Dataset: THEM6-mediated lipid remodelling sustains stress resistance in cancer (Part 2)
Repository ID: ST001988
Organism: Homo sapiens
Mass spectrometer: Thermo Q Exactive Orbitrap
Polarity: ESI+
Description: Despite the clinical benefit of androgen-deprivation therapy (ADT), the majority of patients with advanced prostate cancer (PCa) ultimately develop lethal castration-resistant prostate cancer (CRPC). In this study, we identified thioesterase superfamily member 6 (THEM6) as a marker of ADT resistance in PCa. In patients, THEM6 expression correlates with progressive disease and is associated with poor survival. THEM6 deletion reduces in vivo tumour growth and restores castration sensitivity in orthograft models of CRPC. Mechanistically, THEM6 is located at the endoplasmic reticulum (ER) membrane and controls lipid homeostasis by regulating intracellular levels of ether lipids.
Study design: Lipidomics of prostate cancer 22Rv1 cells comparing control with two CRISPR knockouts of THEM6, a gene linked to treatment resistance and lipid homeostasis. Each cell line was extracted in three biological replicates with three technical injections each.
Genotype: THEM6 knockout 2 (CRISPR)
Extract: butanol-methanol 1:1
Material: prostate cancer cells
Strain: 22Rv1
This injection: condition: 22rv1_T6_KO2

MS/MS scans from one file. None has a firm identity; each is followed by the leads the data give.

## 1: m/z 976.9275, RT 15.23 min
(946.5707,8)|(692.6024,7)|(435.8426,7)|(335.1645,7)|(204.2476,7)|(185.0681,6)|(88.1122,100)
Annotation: Best ion formula, uncertain: C62H122NO6+. Class: Glycerolipids. (p = 0.80)

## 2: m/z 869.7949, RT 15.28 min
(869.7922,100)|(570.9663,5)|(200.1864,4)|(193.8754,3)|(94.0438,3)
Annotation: Ion formula C55H106NaO5+; adduct and structure open. Another ion of the same compound would help confirm this.

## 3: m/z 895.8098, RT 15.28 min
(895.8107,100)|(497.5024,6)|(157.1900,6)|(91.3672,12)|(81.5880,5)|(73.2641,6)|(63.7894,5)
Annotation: Best ion formula, uncertain: C57H108NaO5+. Another ion of the same compound would help confirm this.

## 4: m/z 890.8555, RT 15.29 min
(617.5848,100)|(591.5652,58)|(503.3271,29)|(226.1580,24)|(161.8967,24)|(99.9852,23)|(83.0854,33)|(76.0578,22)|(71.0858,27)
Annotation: Best ion formula, uncertain: C57H112NO5+.

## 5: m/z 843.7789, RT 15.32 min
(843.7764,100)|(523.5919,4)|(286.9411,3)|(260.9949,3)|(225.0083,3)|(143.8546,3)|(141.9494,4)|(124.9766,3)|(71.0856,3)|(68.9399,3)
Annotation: Best ion formula, uncertain: C53H104NaO5+. Another ion of the same compound would help confirm this.

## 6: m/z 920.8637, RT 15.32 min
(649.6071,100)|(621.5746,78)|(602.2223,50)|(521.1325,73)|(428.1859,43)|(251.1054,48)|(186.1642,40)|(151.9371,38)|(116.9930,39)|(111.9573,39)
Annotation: Best ion formula, uncertain: C58H114NO6+. Some main peaks are unassigned, so the spectrum may be mixed.

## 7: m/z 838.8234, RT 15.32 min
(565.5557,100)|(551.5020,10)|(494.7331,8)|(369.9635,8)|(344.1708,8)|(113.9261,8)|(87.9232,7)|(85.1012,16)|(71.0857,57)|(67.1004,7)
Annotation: Best ion formula, uncertain: C53H108NO5+.
Peak formulas, by exact mass: 71.0857 C5H11+ | 85.1012 C6H13+ | 565.5557 C37H73O3+

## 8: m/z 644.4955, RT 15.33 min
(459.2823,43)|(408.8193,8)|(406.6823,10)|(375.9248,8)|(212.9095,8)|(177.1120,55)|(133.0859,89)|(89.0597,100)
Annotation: Likely formula C32H66O11 ([M+NH4]+, ion C32H70NO11+). (p = 0.88).
Candidates for C32H66O11 [M+NH4]+, with the chance of each: 0.37 CCCCCCCCCCCCOCCOCCOCCOCCOCCOCCOCCOCCOCCOCCO | 0.06 CC(C)CC(C)CC(CC(C)C)OCCOCCOCCOCCOCCOCCOCCOCCOCCOCCO | 0.04 CCCCCCCCCCC(C)OCCOCCOCCOCCOCCOCCOCCOCCOCCOCCO (in silico) | 0.53 something else
Peak formulas, by exact mass: 89.0597 C4H9O2+ | 133.0859 C6H13O3+ | 177.1120 C8H17O4+

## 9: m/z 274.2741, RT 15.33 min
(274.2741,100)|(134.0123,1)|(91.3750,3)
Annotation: Ion formula C16H36NO2+; adduct and structure open. This scan alone may not settle the call.

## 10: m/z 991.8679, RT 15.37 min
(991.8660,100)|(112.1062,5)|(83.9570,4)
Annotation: Ion formula C63H116NaO6+; adduct and structure open. Another ion of the same compound would help confirm this.

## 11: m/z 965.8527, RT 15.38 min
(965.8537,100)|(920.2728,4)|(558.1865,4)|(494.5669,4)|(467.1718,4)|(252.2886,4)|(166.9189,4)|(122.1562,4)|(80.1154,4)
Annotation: Ion formula C61H114NaO6+; adduct and structure open. Another ion of the same compound would help confirm this.

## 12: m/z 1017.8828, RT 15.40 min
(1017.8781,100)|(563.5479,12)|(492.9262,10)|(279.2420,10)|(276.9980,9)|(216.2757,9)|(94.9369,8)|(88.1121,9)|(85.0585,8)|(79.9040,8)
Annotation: Ion formula C65H118NaO6+; adduct and structure open. Another ion of the same compound would help confirm this.

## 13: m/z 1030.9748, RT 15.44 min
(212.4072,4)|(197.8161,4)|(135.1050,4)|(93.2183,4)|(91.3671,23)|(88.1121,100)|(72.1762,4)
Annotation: Best ion formula, uncertain: C66H128NO6+. (p = 0.81)

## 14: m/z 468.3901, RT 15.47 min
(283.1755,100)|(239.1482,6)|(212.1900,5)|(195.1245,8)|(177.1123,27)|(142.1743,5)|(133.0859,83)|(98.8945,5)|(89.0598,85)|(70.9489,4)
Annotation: Likely formula C24H50O7 ([M+NH4]+, ion C24H54NO7+). (p = 0.84).
Candidates for C24H50O7 [M+NH4]+, with the chance of each: 0.38 Hexaethylene glycol monododecyl ether, CCCCCCCCCCCCOCCOCCOCCOCCOCCOCCO | 0.05 CCCCCCCCCCC(C)OCCOCCOCCOCCOCCOCCO (in silico) | 0.57 something else
Peak formulas, by exact mass: 239.1482 C10H23O6+ | 283.1755 C12H27O7+

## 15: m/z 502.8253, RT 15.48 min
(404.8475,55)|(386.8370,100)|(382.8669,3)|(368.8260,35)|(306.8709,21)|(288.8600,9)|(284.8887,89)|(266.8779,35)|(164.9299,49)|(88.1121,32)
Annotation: Reads as inorganic or metal-containing ion. (p = 0.80)

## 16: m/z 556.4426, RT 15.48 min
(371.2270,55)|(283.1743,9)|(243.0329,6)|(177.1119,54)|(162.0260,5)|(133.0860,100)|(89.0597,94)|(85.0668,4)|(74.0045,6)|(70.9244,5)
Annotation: [M+NH4]+ of C28H58O9; probably Octaethylene glycol monododecyl ether, CCCCCCCCCCCCOCCOCCOCCOCCOCCOCCOCCOCCO or a near isomer. (p = 0.75).
Candidates for C28H58O9 [M+NH4]+, with the chance of each: 0.75 Octaethylene glycol monododecyl ether, CCCCCCCCCCCCOCCOCCOCCOCCOCCOCCOCCOCCO | 0.25 something else
Peak formulas, by exact mass: 89.0597 C4H9O2+ | 133.0860 C6H13O3+ | 177.1119 C8H17O4+ | 283.1743 C12H27O7+ | 371.2270 C16H35O9+

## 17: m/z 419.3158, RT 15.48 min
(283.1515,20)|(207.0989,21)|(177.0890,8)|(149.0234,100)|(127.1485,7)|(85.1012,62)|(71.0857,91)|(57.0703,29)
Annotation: Candidate ion formulas, none certain: C26H43O4+, score 0.87. The first would be C26H42O4 as [M+H]+. Assuming C26H43O4+: assigned ions: 149.0234 C8H5O3+, 127.1485 C9H19+, 85.1012 C6H13+, 71.0857 C5H11+, 57.0703 C4H9+. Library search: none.

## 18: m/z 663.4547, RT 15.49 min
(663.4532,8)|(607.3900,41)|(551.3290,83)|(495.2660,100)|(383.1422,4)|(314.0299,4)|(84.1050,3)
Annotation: Likely Tris(2,4-di-tert-butylphenyl)phosphate, CC(C)(C)c1ccc(OP(=O)(Oc2ccc(C(C)(C)C)cc2C(C)(C)C)Oc2ccc(C(C)(C)C)cc2C(C)(C)C)c(C(C)(C)C)c1 (C42H63O4P, [M+H]+). (p = 0.79).
Candidates for C42H63O4P [M+H]+, with the chance of each: 0.79 Tris(2,4-di-tert-butylphenyl)phosphate, CC(C)(C)c1ccc(OP(=O)(Oc2ccc(C(C)(C)C)cc2C(C)(C)C)Oc2ccc(C(C)(C)C)cc2C(C)(C)C)c(C(C)(C)C)c1 | 0.04 tris(3,5-ditert-butylphenyl) phosphate, CC(C)(C)c1cc(OP(=O)(Oc2cc(C(C)(C)C)cc(C(C)(C)C)c2)Oc2cc(C(C)(C)C)cc(C(C)(C)C)c2)cc(C(C)(C)C)c1 | 0.17 something else
Peak formulas, by exact mass: 383.1422 C22H24O4P+ | 495.2660 C30H40O4P+ | 551.3290 C34H48O4P+ | 607.3900 C38H56O4P+ loss of C4H8 | 663.4532 precursor

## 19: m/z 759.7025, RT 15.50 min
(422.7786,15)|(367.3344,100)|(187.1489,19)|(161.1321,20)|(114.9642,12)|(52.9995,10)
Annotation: Best ion formula, uncertain: C53H91O2+.

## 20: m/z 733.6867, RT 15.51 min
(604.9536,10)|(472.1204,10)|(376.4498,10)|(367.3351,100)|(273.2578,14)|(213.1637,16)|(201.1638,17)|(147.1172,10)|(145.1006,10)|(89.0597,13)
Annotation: Candidate ion formulas, none certain: C51H89O2+, score 0.90. The first would be C51H88O2 as [M+H]+. Assuming C51H89O2+: fragment formulas: 367.3351 C27H43+, 273.2578 C20H33+, 213.1637 C16H21+, 201.1638 C15H21+, 147.1172 C11H15+, 145.1006 C11H13+. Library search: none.

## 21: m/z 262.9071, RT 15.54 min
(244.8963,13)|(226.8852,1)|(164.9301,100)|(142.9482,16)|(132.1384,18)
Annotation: Reads as inorganic or metal-containing ion. (p = 0.80)

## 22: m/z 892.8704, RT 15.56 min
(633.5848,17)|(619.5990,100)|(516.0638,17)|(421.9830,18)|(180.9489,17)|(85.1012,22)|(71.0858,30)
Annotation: Small ions: 85.1012 C6H13+, 71.0858 C5H11+. No confident formula. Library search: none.

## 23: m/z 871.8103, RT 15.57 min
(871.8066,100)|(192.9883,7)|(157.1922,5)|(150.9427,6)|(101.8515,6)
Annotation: Best ion formula, uncertain: C55H108NaO5+. Another ion of the same compound would help confirm this.

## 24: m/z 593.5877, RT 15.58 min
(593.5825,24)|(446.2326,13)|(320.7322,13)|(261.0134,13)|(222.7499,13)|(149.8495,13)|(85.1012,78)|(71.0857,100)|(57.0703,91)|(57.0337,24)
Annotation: Candidate ion formulas, none certain: C39H77O3+, score 0.79. The first would be C39H76O3 as [M+H]+. Assuming C39H77O3+: fragment formulas: 85.1012 C6H13+, 71.0857 C5H11+, 57.0703 C4H9+, 57.0337 C3H5O+. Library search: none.

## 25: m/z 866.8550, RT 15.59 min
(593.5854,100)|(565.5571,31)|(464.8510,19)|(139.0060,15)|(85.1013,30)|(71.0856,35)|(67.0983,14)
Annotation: Best ion formula, uncertain: C55H112NO5+.
Peak formulas, by exact mass: 71.0856 C5H11+ | 85.1013 C6H13+ | 565.5571 C37H73O3+ | 593.5854 C39H77O3+

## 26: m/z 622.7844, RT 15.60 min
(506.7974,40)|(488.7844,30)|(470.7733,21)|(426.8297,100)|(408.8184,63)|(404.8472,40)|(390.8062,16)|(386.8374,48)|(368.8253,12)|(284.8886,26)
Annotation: Reads as inorganic or metal-containing ion. (p = 0.80)

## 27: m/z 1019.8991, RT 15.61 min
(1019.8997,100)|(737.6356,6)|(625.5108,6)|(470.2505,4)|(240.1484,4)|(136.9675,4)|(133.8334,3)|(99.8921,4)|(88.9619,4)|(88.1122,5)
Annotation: Ion formula C65H120NaO6+; adduct and structure open. Another ion of the same compound would help confirm this.

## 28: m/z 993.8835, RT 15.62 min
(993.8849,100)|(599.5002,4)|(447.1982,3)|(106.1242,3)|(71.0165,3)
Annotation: Ion formula C63H118NaO6+; adduct and structure open. Another ion of the same compound would help confirm this.

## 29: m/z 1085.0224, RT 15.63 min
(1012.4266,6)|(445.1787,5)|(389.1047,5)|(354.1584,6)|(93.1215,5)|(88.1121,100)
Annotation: Best ion formula, uncertain: C70H134NO6+. (p = 0.59)

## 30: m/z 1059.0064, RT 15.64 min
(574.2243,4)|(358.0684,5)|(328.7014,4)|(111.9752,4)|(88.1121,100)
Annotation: Best ion formula, uncertain: C68H132NO6+. (p = 0.81)

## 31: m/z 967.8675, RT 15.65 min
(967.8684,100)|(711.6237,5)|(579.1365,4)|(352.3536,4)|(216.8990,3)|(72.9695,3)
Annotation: Ion formula C61H116NaO6+; adduct and structure open. Another ion of the same compound would help confirm this.

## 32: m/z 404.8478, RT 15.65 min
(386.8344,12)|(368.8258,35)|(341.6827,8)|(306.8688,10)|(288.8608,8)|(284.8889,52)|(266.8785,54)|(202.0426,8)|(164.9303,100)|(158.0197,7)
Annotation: Reads as inorganic or metal-containing ion. (p = 0.80)

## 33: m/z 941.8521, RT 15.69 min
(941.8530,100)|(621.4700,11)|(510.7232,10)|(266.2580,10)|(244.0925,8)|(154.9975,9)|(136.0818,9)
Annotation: Ion formula C59H114NaO6+; adduct and structure open. Another ion of the same compound would help confirm this.

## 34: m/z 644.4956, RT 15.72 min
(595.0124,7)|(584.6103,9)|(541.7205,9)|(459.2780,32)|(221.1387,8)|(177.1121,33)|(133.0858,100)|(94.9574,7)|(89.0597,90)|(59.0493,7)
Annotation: Likely formula C32H66O11 ([M+NH4]+, ion C32H70NO11+). (p = 0.87).
Candidates for C32H66O11 [M+NH4]+, with the chance of each: 0.37 CCCCCCCCCCCCOCCOCCOCCOCCOCCOCCOCCOCCOCCOCCO | 0.06 CC(C)CC(C)CC(CC(C)C)OCCOCCOCCOCCOCCOCCOCCOCCOCCOCCO | 0.04 CCCCCCCCCCC(C)OCCOCCOCCOCCOCCOCCOCCOCCOCCOCCO (in silico) | 0.53 something else
Peak formulas, by exact mass: 59.0493 C3H7O+ | 89.0597 C4H9O2+ | 133.0858 C6H13O3+ | 177.1121 C8H17O4+ | 221.1387 C10H21O5+
